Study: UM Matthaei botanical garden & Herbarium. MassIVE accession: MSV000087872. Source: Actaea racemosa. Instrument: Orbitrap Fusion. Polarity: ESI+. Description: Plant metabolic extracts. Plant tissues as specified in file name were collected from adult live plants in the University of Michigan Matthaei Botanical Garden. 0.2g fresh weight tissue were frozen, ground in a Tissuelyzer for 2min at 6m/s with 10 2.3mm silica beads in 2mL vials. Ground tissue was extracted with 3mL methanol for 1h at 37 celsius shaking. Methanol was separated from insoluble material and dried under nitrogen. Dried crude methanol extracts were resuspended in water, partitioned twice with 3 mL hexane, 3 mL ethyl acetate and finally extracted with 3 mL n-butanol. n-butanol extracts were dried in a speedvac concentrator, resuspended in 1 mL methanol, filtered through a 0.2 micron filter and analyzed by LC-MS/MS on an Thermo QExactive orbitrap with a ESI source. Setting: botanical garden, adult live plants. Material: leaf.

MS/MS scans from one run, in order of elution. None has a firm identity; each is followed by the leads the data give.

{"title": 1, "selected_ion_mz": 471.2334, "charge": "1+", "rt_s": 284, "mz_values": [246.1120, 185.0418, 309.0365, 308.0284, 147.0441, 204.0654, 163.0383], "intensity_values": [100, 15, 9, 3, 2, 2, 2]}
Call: Best ion formula, uncertain: C25H36NaO7+. This ion alone may not settle the call.

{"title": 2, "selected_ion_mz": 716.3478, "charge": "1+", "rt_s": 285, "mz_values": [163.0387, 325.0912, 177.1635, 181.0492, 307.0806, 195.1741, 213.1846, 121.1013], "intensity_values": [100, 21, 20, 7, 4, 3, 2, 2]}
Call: Best ion formula, uncertain: C32H55NNaO15+. This ion alone may not settle the call.
Peak assignments: 181.0492 C9H9O4+; 177.1635 C13H21+; 163.0387 C9H7O3+

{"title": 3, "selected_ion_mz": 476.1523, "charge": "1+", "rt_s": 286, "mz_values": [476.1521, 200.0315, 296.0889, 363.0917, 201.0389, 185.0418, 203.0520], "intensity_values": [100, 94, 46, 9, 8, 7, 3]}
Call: Neutral losses: C6H12O6 to 296.0889. Ranked ion formulas (unconfirmed): C21H27NNaO10+, score 0.64. The first would be C21H27NO10 as [M+Na]+. Under C21H27NNaO10+: main product ions: 296.0889 C15H15NNaO4+, 201.0389 C8H9O6+, 200.0315 C9H7NNaO3+, 185.0418 C6H10NaO5+.

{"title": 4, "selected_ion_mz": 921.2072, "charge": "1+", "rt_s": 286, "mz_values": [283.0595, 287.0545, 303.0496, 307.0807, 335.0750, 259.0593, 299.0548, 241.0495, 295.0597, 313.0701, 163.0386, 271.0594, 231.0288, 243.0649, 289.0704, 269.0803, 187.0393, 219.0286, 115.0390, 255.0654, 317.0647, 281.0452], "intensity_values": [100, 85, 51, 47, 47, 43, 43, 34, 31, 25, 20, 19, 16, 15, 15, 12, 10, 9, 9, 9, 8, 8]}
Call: Best ion formula, uncertain: C44H41O22+.
Peak assignments: 335.0750 C16H15O8+; 317.0647 C16H13O7+; 313.0701 C17H13O6+; 307.0807 C15H15O7+; 303.0496 C15H11O7+; 299.0548 C16H11O6+; 295.0597 C17H11O5+; 289.0704 C15H13O6+; 287.0545 C15H11O6+; 283.0595 C16H11O5+; 281.0452 C16H9O5+; 271.0594 C15H11O5+; 269.0803 C16H13O4+; 259.0593 C14H11O5+; 255.0654 C15H11O4+; 243.0649 C14H11O4+; 241.0495 C14H9O4+; 231.0288 C12H7O5+; 219.0286 C11H7O5+; 187.0393 C11H7O3+; 163.0386 C9H7O3+; 115.0390 C5H7O3+

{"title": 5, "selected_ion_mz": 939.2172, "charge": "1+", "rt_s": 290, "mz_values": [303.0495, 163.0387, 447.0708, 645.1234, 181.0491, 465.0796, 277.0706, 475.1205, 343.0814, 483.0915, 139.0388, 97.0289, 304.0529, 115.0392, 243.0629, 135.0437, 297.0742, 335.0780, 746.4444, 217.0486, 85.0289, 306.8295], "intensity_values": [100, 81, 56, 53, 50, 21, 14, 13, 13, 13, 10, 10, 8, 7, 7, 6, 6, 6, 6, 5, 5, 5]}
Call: Best ion formula, uncertain: C44H43O23+. This ion alone may not settle the call.
Peak assignments: 645.1234 C33H25O14+; 483.0915 C24H19O11+; 475.1205 C30H19O6+; 465.0796 C24H17O10+; 447.0708 C24H15O9+; 343.0814 C18H15O7+; 335.0780 C16H15O8+; 303.0495 C15H11O7+; 277.0706 C14H13O6+; 217.0486 C12H9O4+; 181.0491 C9H9O4+; 163.0387 C9H7O3+; 139.0388 C7H7O3+; 135.0437 C8H7O2+; 115.0392 C5H7O3+; 97.0289 C5H5O2+; 85.0289 C4H5O2+

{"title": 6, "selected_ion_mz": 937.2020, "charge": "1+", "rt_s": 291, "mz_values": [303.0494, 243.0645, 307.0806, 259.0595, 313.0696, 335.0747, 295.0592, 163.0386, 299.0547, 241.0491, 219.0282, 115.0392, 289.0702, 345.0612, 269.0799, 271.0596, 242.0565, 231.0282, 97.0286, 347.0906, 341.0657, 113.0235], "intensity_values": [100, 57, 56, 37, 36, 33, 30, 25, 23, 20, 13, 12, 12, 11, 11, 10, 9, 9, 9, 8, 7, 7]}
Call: Best ion formula, uncertain: C42H42NaO23+. This ion alone may not settle the call.
Peak assignments: 345.0612 C17H13O8+; 341.0657 C18H13O7+; 335.0747 C14H16NaO8+; 299.0547 C16H11O6+; 289.0702 C15H13O6+; 271.0596 C15H11O5+; 259.0595 C14H11O5+; 243.0645 C14H11O4+; 241.0491 C14H9O4+; 231.0282 C12H7O5+; 219.0282 C11H7O5+; 163.0386 C9H7O3+; 115.0392 C5H7O3+; 113.0235 C5H5O3+; 97.0286 C5H5O2+

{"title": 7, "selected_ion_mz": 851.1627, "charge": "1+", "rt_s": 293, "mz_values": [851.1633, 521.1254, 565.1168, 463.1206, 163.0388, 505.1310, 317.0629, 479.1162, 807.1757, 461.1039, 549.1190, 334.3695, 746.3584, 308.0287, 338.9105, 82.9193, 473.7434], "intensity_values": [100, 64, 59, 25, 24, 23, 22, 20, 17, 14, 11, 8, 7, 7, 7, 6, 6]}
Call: Ion C38H36NaO21+, likely [M+Na]+ of C38H36O21; structure open. This ion alone may not settle the call.
Peak assignments: 851.1633 precursor; 807.1757 C37H36NaO19+ (CO2 lost); 479.1162 C20H24NaO12+; 463.1206 C20H24NaO11+; 317.0629 C14H14NaO7+; 308.0287 C15H9NaO6+•; 163.0388 C9H7O3+

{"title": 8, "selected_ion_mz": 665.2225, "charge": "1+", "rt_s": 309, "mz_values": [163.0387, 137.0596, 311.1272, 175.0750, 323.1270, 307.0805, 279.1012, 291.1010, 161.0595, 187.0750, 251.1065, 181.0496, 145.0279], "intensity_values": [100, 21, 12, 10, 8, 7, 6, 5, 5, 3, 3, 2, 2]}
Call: Best ion formula, uncertain: C35H37O13+.
Peak assignments: 323.1270 C20H19O4+; 311.1272 C19H19O4+; 307.0805 C15H15O7+; 291.1010 C19H15O3+; 279.1012 C18H15O3+; 175.0750 C11H11O2+; 163.0387 C9H7O3+; 161.0595 C10H9O2+; 137.0596 C8H9O2+

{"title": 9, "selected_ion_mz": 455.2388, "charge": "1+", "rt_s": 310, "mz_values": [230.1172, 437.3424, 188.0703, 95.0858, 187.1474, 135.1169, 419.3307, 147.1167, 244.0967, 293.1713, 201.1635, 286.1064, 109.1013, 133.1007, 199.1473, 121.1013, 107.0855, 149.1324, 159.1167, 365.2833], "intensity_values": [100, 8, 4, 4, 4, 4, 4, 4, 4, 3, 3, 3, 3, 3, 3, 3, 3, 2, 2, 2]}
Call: Ranked ion formulas (unconfirmed): C22H35N2O8+, score 0.19.

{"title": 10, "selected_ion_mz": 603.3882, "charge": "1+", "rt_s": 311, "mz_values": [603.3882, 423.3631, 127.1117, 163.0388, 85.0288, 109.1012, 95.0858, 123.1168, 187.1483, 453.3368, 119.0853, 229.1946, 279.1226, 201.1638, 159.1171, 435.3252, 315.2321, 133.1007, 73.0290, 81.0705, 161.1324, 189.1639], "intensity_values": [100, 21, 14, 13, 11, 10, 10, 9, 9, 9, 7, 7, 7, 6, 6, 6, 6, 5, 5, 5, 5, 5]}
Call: Best ion formula, uncertain: C35H55O8+.
Peak assignments: 603.3882 precursor; 453.3368 C30H45O3+; 435.3252 C30H43O2+; 423.3631 C30H47O+; 315.2321 C21H31O2+; 279.1226 C15H19O5+; 229.1946 C17H25+; 201.1638 C15H21+; 189.1639 C14H21+; 187.1483 C14H19+; 163.0388 C9H7O3+; 161.1324 C12H17+; 159.1171 C12H15+; 133.1007 C10H13+; 127.1117 C8H15O+; 123.1168 C9H15+; 119.0853 C9H11+; 109.1012 C8H13+; 95.0858 C7H11+; 85.0288 C4H5O2+; 81.0705 C6H9+; 73.0290 C3H5O2+

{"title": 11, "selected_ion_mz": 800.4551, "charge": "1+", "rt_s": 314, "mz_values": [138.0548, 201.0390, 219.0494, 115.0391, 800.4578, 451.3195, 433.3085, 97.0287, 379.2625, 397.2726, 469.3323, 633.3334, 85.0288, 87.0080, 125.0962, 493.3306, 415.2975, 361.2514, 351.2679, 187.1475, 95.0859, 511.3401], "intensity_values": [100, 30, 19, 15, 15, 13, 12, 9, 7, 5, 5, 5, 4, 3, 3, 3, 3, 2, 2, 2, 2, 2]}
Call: Best ion formula, uncertain: C42H67NNaO12+. This ion alone may not settle the call.
Peak assignments: 800.4578 precursor; 469.3323 C30H45O4+; 219.0494 C8H11O7+; 201.0390 C8H9O6+; 138.0548 C7H8NO2+; 115.0391 C5H7O3+; 97.0287 C5H5O2+; 85.0288 C4H5O2+

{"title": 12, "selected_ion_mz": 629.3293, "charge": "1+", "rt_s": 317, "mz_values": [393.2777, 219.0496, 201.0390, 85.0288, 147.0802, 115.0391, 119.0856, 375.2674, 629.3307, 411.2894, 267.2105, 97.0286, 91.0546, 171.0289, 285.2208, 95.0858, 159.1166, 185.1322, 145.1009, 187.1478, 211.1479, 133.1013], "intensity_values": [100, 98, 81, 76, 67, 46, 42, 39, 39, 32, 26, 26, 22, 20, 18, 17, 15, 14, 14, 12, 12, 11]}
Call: Ranked ion formulas (unconfirmed): C28H54O13P+, score 0.64; C35H49O10+, score 0.27. The first would be C28H53O13P as [M+H]+. Under C28H54O13P+: fragment formulas: 393.2777 C20H42O5P+, 375.2674 C20H40O4P+, 285.2208 C20H29O+, 267.2105 C20H27+, 219.0496 C8H11O7+, 211.1479 C16H19+, 201.0390 C8H9O6+, 187.1478 C14H19+, 185.1322 C14H17+, 171.0289 C7H7O5+, 159.1166 C12H15+, 147.0802 C10H11O+, 145.1009 C11H13+, 133.1013 C10H13+, 119.0856 C9H11+, 115.0391 C5H7O3+, 97.0286 C5H5O2+, 95.0858 C7H11+, 91.0546 C7H7+, 85.0288 C4H5O2+.

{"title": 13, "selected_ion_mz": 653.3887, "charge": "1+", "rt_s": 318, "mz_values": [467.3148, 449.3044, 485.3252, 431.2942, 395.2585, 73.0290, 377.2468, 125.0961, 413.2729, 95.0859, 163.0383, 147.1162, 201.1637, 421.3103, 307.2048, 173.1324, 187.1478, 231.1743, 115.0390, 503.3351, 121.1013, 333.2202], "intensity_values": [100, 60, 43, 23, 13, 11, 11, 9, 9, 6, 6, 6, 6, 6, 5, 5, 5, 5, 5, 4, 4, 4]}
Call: Ion C35H57O11+, likely [M+H]+ of C35H56O11; structure open. Much of the strong signal is not assigned to this ion.

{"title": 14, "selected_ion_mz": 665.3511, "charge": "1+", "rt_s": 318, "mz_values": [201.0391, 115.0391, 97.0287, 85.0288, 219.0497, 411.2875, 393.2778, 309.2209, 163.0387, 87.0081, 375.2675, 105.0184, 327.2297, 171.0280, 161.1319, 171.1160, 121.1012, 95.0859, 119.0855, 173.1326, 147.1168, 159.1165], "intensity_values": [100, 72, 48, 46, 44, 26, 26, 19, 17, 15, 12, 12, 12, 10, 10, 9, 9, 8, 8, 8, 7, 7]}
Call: By mass alone: 173.1326 C13H17+, 161.1319 C12H17+, 159.1165 C12H15+, 147.1168 C11H15+, 119.0855 C9H11+, 115.0391 C5H7O3+, 105.0184 C3H5O4+, 97.0287 C5H5O2+, 95.0859 C7H11+, 87.0081 C3H3O3+, 85.0288 C4H5O2+. Ranked ion formulas (unconfirmed): C33H54NaO12+, score 0.17.

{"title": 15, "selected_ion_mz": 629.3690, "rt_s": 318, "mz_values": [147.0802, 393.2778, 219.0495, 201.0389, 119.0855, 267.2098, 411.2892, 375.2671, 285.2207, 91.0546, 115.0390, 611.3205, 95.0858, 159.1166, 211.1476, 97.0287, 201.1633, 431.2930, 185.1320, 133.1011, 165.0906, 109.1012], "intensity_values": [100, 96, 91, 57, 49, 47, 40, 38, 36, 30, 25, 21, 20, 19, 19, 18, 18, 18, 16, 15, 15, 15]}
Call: Best ion formula, uncertain: C36H53O9+.
Peak assignments: 431.2930 C30H39O2+; 411.2892 C27H39O3+; 393.2778 C27H37O2+; 375.2671 C27H35O+; 285.2207 C20H29O+; 267.2098 C20H27+; 219.0495 C8H11O7+; 211.1476 C16H19+; 201.1633 C15H21+; 201.0389 C8H9O6+; 185.1320 C14H17+; 165.0906 C10H13O2+; 159.1166 C12H15+; 147.0802 C10H11O+; 133.1011 C10H13+; 119.0855 C9H11+; 115.0390 C5H7O3+; 109.1012 C8H13+; 97.0287 C5H5O2+; 95.0858 C7H11+; 91.0546 C7H7+
